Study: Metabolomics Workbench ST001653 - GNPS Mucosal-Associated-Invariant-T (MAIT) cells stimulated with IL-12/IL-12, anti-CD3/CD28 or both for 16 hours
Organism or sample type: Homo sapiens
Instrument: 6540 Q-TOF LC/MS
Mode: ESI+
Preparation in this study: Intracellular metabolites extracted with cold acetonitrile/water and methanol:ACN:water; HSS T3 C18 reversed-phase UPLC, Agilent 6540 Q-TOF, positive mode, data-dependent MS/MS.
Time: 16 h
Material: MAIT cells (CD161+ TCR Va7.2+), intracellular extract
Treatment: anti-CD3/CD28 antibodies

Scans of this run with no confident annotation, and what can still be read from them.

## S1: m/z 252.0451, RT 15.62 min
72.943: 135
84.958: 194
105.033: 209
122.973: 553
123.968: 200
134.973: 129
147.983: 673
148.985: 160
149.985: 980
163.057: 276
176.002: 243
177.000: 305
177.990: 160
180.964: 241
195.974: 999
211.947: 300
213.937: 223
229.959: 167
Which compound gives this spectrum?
Reads as inorganic or metal-containing ion.

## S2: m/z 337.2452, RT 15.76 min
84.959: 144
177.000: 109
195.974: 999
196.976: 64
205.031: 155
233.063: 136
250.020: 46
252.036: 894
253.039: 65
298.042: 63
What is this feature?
Tentative composition C17H34N2NaO3+. Another ion of the same compound would help confirm this. Much of the strong signal is not assigned to this ion.

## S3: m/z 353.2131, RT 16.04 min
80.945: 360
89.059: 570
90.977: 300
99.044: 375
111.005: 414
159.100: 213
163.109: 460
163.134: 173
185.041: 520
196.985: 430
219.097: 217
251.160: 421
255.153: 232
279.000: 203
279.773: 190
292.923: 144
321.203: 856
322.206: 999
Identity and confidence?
By mass alone: 99.044 C5H7O2+, 89.059 C4H9O2+. No confident formula. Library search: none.

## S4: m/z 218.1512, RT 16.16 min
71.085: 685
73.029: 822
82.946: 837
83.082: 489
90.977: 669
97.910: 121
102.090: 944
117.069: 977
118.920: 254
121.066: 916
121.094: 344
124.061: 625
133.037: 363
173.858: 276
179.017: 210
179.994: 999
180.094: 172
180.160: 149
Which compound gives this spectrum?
The ion is C12H21NNaO+. Another ion of the same compound would help confirm this. Much of the strong signal is not assigned to this ion.

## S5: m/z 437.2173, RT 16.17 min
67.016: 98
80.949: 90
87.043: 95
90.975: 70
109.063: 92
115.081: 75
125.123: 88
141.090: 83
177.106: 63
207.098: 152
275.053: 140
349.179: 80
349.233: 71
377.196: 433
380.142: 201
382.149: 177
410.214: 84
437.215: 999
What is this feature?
Mass differences fit C2H4O2 to 377.196. By mass alone: 87.043 C4H7O2+. No confident formula. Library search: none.

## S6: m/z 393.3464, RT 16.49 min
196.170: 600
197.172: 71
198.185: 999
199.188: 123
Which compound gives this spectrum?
Candidate ion formulas, none certain: C24H45N2O2+, score 0.71. Top candidate: [M+H]+ of C24H44N2O2. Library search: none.

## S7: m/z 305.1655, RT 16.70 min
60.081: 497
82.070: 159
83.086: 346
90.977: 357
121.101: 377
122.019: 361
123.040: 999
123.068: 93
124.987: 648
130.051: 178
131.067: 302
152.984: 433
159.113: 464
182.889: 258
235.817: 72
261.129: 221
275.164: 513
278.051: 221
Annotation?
By mass alone: 121.101 C9H13+, 60.081 C3H10N+. No confident formula. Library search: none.

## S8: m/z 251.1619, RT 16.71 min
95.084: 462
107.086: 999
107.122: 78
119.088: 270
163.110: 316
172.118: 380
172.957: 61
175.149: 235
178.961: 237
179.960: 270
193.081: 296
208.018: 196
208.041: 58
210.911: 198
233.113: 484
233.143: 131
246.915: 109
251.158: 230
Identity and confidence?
By mass alone: 172.118 C6H14N5O+. No confident formula. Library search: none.
